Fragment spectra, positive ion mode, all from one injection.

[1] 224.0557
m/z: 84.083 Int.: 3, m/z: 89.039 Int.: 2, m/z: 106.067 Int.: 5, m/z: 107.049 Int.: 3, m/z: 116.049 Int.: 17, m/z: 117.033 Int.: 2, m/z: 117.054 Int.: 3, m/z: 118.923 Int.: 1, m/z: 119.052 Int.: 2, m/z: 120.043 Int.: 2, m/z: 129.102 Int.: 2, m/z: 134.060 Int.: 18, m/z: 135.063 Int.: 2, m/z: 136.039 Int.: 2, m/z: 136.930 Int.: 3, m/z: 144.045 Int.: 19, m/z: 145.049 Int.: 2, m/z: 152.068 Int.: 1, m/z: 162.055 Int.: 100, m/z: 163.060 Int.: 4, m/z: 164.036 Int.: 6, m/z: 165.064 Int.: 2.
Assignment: Ion C10H10NO5+, likely [M+H]+ of C10H9NO5; structure open. A better scan would help confirm this. Observed at 28 s.
Candidates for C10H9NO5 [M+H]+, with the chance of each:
  2,3-dihydro-3,5-dihydroxy-2-oxo-3-indoleacetic acid, O=C(O)CC1(O)C(=O)Nc2ccc(O)cc21, p=37%
  other, p=63%

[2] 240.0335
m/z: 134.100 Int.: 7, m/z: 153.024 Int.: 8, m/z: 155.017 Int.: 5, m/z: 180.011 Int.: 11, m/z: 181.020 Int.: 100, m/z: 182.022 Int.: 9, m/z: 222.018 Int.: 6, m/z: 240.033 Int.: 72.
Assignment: Best ion formula, uncertain: C10H10NO4S+. Observed at 79 s.

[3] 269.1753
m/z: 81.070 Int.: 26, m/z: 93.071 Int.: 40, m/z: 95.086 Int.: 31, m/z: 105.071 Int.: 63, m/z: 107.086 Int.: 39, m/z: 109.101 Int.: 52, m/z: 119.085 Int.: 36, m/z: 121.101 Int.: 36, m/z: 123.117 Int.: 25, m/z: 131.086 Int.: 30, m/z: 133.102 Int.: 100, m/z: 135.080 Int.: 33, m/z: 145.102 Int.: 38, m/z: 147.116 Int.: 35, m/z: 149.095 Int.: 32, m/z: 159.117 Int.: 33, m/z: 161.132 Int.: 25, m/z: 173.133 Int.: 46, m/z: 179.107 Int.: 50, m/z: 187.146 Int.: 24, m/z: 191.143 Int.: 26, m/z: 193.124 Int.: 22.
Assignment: Neutral losses: C6H10O4 to 123.117. By mass alone: 107.086 C8H11+, 105.071 C8H9+, 93.071 C7H9+. Observed at 156 s.

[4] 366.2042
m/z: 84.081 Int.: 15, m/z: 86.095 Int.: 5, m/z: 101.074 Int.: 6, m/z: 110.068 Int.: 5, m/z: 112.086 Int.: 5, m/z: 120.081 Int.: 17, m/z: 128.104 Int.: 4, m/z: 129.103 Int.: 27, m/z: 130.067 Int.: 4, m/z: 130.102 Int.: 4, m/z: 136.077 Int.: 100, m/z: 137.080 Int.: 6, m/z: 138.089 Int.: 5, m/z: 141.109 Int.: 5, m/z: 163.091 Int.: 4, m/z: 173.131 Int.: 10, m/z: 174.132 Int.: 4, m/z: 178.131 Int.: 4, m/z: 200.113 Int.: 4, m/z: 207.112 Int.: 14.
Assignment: Ion C18H28N3O5+, likely [M+H]+ of C18H27N3O5; structure open. Observed at 161 s.
Candidates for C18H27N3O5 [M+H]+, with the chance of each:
  Ala-Tyr-Leu, CC(C)CC(NC(=O)C(Cc1ccc(O)cc1)NC(=O)C(C)N)C(=O)O, p=5%
  Ala-Tyr-Ile, CCC(C)C(NC(=O)C(Cc1ccc(O)cc1)NC(=O)C(C)N)C(=O)O, p=4%
  Tyr-Ala-Leu, CC(C)CC(NC(=O)C(C)NC(=O)C(N)Cc1ccc(O)cc1)C(=O)O, p=4%
  other, p=87%

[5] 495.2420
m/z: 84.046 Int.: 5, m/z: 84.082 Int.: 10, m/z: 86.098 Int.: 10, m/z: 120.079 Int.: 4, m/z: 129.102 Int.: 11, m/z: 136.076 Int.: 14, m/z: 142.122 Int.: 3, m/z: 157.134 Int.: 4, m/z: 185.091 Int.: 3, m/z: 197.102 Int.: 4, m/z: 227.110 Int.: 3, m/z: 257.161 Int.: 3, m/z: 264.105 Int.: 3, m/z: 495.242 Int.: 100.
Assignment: By mass alone: 86.098 C5H12N+, 84.082 C5H10N+, 84.046 C4H6NO+. Observed at 164 s.

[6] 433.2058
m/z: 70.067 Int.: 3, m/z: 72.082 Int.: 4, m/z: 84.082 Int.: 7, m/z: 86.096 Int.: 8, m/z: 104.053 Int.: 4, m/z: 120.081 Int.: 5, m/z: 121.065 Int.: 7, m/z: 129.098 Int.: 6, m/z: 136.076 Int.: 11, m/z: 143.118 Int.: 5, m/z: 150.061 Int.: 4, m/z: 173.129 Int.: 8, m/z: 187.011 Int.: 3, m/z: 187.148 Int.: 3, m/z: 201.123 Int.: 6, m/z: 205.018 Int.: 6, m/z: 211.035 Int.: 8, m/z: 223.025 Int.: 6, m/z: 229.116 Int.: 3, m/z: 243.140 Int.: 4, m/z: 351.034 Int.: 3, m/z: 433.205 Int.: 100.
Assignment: By mass alone: 120.081 C8H10N+, 86.096 C5H12N+, 84.082 C5H10N+. Observed at 166 s.

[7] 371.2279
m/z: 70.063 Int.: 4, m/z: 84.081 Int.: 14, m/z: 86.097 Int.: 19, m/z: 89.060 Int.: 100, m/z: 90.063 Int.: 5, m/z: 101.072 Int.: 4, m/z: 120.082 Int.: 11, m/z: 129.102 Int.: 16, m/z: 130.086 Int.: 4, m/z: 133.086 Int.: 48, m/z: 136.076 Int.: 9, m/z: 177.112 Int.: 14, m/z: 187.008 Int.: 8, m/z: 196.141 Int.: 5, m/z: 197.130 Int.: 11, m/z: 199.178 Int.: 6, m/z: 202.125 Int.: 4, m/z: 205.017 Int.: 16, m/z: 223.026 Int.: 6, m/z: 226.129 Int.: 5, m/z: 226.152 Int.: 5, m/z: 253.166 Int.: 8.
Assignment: By mass alone: 89.060 C4H9O2+, 86.097 C5H12N+, 84.081 C5H10N+. Observed at 168 s.

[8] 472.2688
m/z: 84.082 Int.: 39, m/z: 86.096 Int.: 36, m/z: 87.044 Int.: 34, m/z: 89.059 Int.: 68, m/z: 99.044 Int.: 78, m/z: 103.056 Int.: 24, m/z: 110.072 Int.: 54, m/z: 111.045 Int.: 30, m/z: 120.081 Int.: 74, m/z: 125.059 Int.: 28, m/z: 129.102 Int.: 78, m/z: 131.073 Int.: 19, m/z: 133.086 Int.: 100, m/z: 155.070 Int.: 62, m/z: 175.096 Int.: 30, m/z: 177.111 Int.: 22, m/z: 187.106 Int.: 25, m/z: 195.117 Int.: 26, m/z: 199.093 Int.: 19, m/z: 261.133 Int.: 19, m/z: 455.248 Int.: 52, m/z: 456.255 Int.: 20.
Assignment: By mass alone: 120.081 C8H10N+, 89.059 C4H9O2+, 84.082 C5H10N+. Observed at 175 s.

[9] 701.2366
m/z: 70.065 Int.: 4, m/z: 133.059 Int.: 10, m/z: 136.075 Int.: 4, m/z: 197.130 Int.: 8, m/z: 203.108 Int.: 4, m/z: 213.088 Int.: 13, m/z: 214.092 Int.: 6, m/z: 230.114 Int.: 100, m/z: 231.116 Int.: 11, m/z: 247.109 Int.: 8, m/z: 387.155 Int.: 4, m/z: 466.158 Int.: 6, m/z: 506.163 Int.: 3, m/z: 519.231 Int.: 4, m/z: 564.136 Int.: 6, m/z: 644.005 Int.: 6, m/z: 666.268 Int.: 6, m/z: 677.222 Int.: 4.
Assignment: Candidate ion formulas, none certain: C38H36ClF2N4O5+ 0.56. Top candidate: [M+H]+ of C38H35ClF2N4O5. Observed at 177 s.

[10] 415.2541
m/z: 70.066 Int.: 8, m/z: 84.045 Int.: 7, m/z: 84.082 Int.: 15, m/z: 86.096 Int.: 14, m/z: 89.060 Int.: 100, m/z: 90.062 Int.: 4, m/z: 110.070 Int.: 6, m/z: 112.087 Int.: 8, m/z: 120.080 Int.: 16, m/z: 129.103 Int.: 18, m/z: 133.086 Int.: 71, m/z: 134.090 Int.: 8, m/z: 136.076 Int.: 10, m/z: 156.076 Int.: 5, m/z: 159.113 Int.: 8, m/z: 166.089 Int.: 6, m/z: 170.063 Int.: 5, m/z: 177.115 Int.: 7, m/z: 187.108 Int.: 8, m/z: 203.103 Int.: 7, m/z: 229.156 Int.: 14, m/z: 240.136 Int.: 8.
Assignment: By mass alone: 89.060 C4H9O2+, 86.096 C5H12N+, 84.082 C5H10N+. Observed at 178 s.

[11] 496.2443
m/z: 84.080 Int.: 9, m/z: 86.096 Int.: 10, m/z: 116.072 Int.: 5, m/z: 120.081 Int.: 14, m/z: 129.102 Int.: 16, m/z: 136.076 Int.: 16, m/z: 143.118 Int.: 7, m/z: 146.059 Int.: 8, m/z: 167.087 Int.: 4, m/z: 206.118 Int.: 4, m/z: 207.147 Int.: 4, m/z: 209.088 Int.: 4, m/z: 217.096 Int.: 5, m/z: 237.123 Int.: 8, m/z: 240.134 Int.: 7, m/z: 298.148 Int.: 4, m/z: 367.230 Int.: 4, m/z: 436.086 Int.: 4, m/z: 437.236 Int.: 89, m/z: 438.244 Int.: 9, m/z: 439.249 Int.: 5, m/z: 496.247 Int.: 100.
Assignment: Best ion formula, uncertain: C27H34N3O6+. A better scan would help confirm this. Observed at 188 s.

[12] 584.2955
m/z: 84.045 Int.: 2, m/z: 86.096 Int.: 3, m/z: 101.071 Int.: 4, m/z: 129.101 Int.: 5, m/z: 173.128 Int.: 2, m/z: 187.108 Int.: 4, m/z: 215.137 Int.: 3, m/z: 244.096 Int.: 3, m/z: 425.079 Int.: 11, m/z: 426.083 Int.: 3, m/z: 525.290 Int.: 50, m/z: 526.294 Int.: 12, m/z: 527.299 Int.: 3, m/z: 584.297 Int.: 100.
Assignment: By mass alone: 101.071 C4H9N2O+, 86.096 C5H12N+. Observed at 200 s.

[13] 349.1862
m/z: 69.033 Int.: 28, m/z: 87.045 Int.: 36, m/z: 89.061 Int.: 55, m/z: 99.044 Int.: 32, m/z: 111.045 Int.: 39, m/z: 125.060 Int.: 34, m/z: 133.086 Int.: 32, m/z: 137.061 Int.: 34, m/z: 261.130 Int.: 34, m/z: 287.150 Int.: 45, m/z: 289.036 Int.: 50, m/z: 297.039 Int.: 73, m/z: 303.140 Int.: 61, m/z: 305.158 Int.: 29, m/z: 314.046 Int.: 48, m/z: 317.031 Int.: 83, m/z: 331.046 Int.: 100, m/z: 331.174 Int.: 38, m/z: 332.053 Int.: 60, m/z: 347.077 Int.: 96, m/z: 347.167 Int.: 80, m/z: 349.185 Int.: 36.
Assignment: Neutral losses: H2O to 331.174. By mass alone: 89.061 C4H9O2+, 87.045 C4H7O2+. Observed at 206 s.

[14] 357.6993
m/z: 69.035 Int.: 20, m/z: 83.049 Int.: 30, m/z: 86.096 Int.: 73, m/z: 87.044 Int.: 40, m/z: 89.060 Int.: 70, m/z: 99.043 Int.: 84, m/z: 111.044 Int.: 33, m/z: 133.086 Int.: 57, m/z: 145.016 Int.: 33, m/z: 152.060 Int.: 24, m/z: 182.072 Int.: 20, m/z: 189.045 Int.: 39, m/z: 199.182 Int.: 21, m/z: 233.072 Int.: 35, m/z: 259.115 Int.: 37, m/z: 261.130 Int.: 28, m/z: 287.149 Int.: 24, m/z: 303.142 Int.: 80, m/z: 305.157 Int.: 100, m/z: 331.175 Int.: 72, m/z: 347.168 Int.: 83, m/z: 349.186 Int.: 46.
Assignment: By mass alone: 89.060 C4H9O2+, 87.044 C4H7O2+, 86.096 C5H12N+. Observed at 206 s.

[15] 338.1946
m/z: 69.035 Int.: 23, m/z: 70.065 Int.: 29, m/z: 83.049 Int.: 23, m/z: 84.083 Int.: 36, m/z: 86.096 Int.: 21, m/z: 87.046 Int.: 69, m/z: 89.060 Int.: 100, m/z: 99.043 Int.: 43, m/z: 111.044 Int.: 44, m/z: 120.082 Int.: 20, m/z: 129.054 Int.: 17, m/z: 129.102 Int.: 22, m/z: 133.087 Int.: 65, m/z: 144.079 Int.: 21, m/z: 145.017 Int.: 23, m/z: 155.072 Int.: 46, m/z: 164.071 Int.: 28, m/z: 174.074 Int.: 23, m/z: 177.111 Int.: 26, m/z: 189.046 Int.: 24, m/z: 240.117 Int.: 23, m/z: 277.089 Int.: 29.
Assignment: By mass alone: 89.060 C4H9O2+, 70.065 C4H8N+, 69.035 C4H5O+. Observed at 206 s.

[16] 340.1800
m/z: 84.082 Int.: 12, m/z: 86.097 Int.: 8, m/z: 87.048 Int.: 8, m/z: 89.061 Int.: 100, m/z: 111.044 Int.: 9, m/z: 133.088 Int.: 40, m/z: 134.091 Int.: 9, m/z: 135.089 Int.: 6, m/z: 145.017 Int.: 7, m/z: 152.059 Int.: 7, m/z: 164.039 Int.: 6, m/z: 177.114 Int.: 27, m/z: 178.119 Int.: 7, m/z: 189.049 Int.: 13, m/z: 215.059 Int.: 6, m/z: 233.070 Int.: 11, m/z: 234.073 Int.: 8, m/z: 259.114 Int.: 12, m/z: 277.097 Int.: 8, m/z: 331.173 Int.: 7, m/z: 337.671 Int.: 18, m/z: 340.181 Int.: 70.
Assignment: Best ion formula, uncertain: C14H30NO6S+. A better scan would help confirm this. Observed at 208 s.

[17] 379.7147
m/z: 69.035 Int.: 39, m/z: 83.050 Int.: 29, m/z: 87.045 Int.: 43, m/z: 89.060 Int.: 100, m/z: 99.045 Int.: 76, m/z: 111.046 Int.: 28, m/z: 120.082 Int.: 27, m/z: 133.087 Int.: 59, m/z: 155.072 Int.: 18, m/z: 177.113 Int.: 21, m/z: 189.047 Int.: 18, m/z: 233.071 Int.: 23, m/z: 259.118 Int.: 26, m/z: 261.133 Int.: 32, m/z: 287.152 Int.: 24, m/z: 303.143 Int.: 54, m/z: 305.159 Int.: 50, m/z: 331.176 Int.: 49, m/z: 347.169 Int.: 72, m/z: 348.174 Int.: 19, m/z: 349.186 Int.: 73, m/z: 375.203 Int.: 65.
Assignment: By mass alone: 99.045 C5H7O2+, 89.060 C4H9O2+, 87.045 C4H7O2+. Observed at 210 s.

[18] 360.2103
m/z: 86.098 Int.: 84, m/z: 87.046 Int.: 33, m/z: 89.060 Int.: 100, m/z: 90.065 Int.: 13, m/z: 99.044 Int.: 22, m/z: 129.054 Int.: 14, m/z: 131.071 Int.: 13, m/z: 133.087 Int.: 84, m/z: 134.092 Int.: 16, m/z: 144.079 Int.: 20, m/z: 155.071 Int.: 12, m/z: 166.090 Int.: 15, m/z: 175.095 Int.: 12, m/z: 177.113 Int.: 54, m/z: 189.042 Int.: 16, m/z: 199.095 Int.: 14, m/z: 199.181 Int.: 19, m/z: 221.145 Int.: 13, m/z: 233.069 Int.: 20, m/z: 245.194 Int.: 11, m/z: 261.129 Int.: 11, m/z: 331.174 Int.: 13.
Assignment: By mass alone: 89.060 C4H9O2+, 87.046 C4H7O2+, 86.098 C5H12N+. Observed at 211 s.

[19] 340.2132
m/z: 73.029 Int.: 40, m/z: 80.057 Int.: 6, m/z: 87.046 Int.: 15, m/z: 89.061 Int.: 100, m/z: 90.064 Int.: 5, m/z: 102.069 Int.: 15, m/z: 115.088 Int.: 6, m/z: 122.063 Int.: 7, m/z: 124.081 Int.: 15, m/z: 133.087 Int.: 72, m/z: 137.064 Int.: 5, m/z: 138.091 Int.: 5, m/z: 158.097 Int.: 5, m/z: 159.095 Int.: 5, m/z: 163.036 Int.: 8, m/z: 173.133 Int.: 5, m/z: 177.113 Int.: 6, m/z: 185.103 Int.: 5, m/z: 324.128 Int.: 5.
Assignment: Candidate ion formulas, none certain: C18H30NO5+ 0.62. By mass alone: 89.061 C4H9O2+, 73.029 C3H5O2+. Observed at 212 s.

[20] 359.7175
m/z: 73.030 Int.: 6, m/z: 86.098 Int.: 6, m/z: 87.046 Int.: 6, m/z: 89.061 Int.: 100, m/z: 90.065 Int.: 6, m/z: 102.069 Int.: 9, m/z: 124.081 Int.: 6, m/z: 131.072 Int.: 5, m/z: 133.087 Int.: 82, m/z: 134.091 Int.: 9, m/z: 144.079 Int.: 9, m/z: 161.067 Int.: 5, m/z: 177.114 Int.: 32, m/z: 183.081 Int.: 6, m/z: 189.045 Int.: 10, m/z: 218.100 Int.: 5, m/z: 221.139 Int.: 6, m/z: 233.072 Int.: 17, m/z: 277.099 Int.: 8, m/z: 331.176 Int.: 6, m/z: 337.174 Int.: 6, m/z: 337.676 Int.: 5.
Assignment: By mass alone: 89.061 C4H9O2+, 86.098 C5H12N+, 73.030 C3H5O2+. Observed at 212 s.

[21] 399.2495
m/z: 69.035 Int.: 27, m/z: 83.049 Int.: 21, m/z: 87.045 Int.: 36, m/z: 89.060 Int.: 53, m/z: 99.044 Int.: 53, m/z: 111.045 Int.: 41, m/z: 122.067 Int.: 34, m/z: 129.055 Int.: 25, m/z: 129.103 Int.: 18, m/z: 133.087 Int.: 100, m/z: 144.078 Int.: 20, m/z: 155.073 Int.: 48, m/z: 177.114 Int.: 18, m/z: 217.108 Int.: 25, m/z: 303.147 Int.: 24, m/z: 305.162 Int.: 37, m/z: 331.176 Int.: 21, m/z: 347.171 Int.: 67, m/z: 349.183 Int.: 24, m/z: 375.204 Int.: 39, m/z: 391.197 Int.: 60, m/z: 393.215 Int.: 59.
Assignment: By mass alone: 129.103 C6H13N2O+, 89.060 C4H9O2+, 87.045 C4H7O2+. Observed at 216 s.

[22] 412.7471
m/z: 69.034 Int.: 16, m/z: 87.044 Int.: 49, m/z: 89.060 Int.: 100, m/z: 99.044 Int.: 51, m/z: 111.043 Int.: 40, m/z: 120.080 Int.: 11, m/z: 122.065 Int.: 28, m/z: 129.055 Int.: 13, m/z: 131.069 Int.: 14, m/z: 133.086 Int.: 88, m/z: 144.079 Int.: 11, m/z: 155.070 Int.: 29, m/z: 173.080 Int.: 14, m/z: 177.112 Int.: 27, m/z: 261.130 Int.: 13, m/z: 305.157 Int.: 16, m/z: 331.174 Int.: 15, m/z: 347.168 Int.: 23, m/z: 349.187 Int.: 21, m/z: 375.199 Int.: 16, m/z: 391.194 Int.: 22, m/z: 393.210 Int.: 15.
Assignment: By mass alone: 89.060 C4H9O2+, 87.044 C4H7O2+. Observed at 218 s.

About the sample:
Organism: Homo sapiens
MS platform: maXis
Study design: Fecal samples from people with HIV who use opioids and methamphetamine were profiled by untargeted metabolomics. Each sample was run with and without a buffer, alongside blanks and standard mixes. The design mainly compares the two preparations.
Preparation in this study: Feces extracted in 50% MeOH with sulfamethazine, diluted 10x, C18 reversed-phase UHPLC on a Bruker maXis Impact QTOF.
Sample: method: C18 RP-UHPLC, Bruker maXis Impact; clinical group: HIV infection with opioid and methamphetamine addiction; treatment: with buffer; extract: 50% methanol; material: feces
Dataset: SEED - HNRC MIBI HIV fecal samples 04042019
